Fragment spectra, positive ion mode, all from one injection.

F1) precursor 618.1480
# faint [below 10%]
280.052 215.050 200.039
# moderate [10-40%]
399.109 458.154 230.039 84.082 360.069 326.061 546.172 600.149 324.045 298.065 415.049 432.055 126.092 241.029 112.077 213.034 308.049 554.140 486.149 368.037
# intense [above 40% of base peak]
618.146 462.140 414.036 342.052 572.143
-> Losses from the precursor: CH2O2 to 572.143. Formula candidates: C20H34N3O15P2+ 0.11. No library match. tR 69 s.

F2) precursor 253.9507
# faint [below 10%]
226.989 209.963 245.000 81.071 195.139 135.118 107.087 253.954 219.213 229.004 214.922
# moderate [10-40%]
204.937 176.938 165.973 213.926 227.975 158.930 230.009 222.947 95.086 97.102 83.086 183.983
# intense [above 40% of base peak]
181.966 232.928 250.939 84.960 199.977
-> Reads as inorganic or metal-containing ion. (p = 0.65). tR 86 s.

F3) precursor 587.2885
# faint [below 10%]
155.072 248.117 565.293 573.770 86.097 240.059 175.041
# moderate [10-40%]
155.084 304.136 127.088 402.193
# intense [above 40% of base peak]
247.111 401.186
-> Ion C25H43N6O8S+, likely [M+H]+ of C25H42N6O8S; structure open. (p = 0.84). tR 120 s.
Peak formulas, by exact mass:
  m/z 401.186 C17H29N4O5S+ (loss of C8H14N2O3)
  m/z 304.136 C17H22NO2S+
  m/z 86.097 C5H12N+

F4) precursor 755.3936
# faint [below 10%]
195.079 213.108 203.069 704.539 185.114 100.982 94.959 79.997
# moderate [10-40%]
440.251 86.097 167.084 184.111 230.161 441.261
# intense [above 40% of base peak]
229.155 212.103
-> Ion C33H55N8O12+, likely [M+H]+ of C33H54N8O12; structure open. (p = 0.85). tR 146 s.
Peak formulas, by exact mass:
  m/z 230.161 C9H20N5O2+
  m/z 229.155 C11H21N2O3+
  m/z 212.103 C9H14N3O3+
  m/z 86.097 C5H12N+

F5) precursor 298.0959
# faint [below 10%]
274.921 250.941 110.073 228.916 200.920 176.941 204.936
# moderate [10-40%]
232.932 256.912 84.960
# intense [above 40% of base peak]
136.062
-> Ion C11H16N5O3S+, likely [M+H]+ of C11H15N5O3S; structure open. This scan alone may not settle the call. (p = 0.84). tR 69 s.
Ranked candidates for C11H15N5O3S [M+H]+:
  21% 5'-methylthioadenosine, CSCC1OC(n2cnc3c(N)ncnc32)C(O)C1O
  4% CSC1C(O)C(CO)OC1n1cnc2c(N)ncnc21
  75% not listed
Peak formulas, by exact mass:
  m/z 136.062 C5H6N5+ (loss of C6H10O3S)

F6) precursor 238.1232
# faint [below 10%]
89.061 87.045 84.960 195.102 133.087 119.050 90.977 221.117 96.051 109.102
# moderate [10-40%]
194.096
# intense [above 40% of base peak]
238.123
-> By mass alone: 89.061 C4H9O2+, 87.045 C4H7O2+. Formula: undetermined. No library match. tR 135 s.

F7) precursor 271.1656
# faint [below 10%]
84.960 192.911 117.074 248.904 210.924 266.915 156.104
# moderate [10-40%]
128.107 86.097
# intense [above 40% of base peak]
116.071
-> By mass alone: 116.071 C5H10NO2+, 86.097 C5H12N+. Formula candidates: C13H23N2O4+ 0.24. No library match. tR 145 s.

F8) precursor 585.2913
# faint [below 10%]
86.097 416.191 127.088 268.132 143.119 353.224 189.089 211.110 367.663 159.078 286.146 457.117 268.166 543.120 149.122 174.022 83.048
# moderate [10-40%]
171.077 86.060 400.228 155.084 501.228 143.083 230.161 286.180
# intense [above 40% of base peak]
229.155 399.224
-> Ion C25H41N6O10+, likely [M+H]+ of C25H40N6O10; structure open. (p = 0.73). tR 111 s.
Peak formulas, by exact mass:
  m/z 416.191 C19H30NO9+ (loss of C6H11N5O)
  m/z 353.224 C22H29N2O2+
  m/z 286.180 C18H24NO2+
  m/z 230.161 C9H20N5O2+
  m/z 229.155 C11H21N2O3+
  m/z 189.089 C8H9N6+
  m/z 171.077 C7H11N2O3+
  m/z 86.097 C5H12N+
  m/z 86.060 C4H8NO+

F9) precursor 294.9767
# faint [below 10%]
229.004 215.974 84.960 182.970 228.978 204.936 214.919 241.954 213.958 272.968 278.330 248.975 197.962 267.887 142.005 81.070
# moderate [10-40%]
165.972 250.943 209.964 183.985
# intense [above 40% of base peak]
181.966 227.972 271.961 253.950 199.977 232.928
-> Reads as inorganic or metal-containing ion. (p = 0.80). tR 85 s.

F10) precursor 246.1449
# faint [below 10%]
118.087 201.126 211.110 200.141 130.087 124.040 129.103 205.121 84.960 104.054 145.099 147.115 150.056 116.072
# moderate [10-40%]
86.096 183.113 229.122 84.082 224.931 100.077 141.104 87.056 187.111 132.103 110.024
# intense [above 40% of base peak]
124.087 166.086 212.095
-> Ion C10H20N3O4+, likely [M+H]+ of C10H19N3O4; structure open. Class: Carboxylic acids and derivatives. This scan alone may not settle the call. (p = 0.93). tR 36 s.
Ranked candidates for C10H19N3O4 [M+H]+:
  7% Asparaginyl-Isoleucine, CCC(C)C(NC(=O)C(N)CC(N)=O)C(=O)O
  5% Asn-Leu, CC(C)CC(NC(=O)C(N)CC(N)=O)C(=O)O
  88% not listed
Peak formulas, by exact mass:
  m/z 200.141 C9H18N3O2+ (loss of CH2O2)
  m/z 183.113 C9H15N2O2+ (loss of CH5NO2)
  m/z 166.086 C9H12NO2+ (loss of CH8N2O2)
  m/z 130.087 C6H12NO2+ (loss of C4H8N2O2)
  m/z 129.103 C6H13N2O+ (loss of C4H7NO3)
  m/z 124.087 C6H10N3+ (loss of C4H10O4)
  m/z 124.040 C6H6NO2+ (loss of C4H14N2O2)
  m/z 118.087 C5H12NO2+ (loss of C5H8N2O2)
  m/z 110.024 C5H4NO2+ (loss of C5H16N2O2)
  m/z 100.077 C5H10NO+ (loss of C5H10N2O3)
  m/z 87.056 C3H7N2O+ (loss of C7H13NO3)
  m/z 86.096 C5H12N+ (loss of C5H8N2O4)
  m/z 84.082 C5H10N+ (loss of C5H10N2O4)

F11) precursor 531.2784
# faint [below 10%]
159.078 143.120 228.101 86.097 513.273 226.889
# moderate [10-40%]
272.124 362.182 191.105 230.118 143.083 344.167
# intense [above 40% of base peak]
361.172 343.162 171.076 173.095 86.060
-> Ion C22H39N6O9+, likely [M+H]+ of C22H38N6O9; structure open. (p = 0.89). tR 79 s.
Peak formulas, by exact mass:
  m/z 362.182 C16H28NO8+ (loss of C6H11N5O)
  m/z 361.172 C14H25N4O7+ (loss of C8H14N2O2)
  m/z 343.162 C14H23N4O6+ (loss of C8H16N2O3)
  m/z 272.124 C11H18N3O5+
  m/z 230.118 C14H16NO2+
  m/z 191.105 C10H13N3O+•
  m/z 173.095 C10H11N3+•
  m/z 171.076 C7H11N2O3+
  m/z 86.097 C5H12N+
  m/z 86.060 C4H8NO+

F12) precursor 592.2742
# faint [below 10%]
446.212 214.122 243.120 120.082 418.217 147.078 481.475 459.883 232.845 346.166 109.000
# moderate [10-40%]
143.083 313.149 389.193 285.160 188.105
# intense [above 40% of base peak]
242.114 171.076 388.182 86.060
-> Ion C26H38N7O9+, likely [M+H]+ of C26H37N7O9; structure open. (p = 0.79). tR 98 s.
Ranked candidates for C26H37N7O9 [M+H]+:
  15% CC(NC(=O)CNC(=O)C1CC(O)CN1C(=O)C(Cc1ccccc1)NC(=O)CN)C(=O)NC(C)C(=O)NCC(=O)O (in silico)
  85% not listed
Peak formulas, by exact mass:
  m/z 446.212 C19H32N3O9+ (loss of C7H6N4)
  m/z 388.182 C15H26N5O7+
  m/z 346.166 C19H24NO5+
  m/z 313.149 C12H25O9+
  m/z 285.160 C17H21N2O2+
  m/z 242.114 C10H16N3O4+
  m/z 171.076 C7H11N2O3+
  m/z 120.082 C8H10N+
  m/z 86.060 C4H8NO+

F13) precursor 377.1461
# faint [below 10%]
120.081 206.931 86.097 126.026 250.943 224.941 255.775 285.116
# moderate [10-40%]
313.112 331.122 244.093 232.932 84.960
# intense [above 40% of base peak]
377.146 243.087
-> [M+H]+ of C17H20N4O6; best candidate, uncertain: Riboflavin, Cc1cc2nc3c(=O)[nH]c(=O)nc-3n(CC(O)C(O)C(O)CO)c2cc1C. tR 123 s.

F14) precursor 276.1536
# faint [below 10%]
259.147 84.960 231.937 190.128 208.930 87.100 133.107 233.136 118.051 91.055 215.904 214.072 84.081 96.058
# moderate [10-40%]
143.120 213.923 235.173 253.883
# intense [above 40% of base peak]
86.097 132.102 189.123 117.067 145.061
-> By mass alone: 145.061 C5H9N2O3+, 86.097 C5H12N+. Formula: undetermined. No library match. tR 44 s.

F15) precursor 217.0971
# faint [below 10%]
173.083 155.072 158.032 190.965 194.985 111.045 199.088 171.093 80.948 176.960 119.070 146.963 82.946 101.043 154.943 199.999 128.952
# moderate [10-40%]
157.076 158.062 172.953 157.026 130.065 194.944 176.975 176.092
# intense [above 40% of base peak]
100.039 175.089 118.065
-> Ion formula probably C12H13N2O2+. The call may need more than this one scan. (p = 0.76). tR 146 s.
Ranked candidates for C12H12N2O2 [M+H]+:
  52% N-Acetyl-beta-oxotryptamine, CC(=O)NCC(=O)c1c[nH]c2ccccc12
  48% not listed
Peak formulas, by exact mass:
  m/z 157.076 C10H9N2+ (loss of C2H4O2)
  m/z 130.065 C9H8N+ (loss of C3H5NO2)
  m/z 118.065 C8H8N+ (loss of C4H5NO2)
  m/z 100.039 C4H6NO2+ (loss of C8H7N)

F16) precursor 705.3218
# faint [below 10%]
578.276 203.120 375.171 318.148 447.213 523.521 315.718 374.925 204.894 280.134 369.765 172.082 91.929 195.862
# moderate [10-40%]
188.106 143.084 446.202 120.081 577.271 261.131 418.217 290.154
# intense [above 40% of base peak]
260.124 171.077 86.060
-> Ion C31H45N8O11+, likely [M+H]+ of C31H44N8O11; structure open. (p = 0.89). tR 117 s.
Peak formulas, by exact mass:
  m/z 290.154 C20H20NO+
  m/z 261.131 C8H17N6O4+
  m/z 260.124 C10H18N3O5+
  m/z 188.106 C10H12N4+•
  m/z 171.077 C7H11N2O3+
  m/z 120.081 C8H10N+
  m/z 86.060 C4H8NO+

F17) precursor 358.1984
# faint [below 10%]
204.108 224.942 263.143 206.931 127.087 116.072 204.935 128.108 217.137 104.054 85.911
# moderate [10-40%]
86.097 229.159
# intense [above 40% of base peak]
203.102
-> Ion formula probably C16H28N3O6+. (p = 0.74). tR 124 s.
Peak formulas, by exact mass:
  m/z 229.159 C14H19N3+•
  m/z 203.102 C8H15N2O4+ (loss of C8H13NO2)
  m/z 127.087 C6H11N2O+
  m/z 86.097 C5H12N+

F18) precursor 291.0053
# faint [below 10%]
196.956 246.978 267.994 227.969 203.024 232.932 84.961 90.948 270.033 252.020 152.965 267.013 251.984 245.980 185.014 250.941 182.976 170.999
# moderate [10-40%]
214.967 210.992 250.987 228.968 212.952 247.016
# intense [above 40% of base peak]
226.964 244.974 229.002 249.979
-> Reads as inorganic or metal-containing ion. (p = 0.80). tR 85 s.

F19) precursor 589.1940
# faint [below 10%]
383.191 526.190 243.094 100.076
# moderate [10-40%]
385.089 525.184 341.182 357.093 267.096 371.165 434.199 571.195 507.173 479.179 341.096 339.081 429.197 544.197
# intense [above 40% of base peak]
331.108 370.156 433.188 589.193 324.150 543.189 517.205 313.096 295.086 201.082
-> Losses from the precursor: CH2O2 to 543.189. By mass alone: 100.076 C5H10NO+. Formula candidates: C31H33N4O4S2+ 0.08. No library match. tR 42 s.

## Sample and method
Source: Zea mays with Bacillus subtilis
Mass spectrometer: Q-Exactive
Preparation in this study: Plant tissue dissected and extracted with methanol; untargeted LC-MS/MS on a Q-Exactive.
Material: corn plant tissue
Treatment: Bacillus subtilis inoculation
Extract: methanol
Data set: Corn-Bacillus Interaction V
Accession: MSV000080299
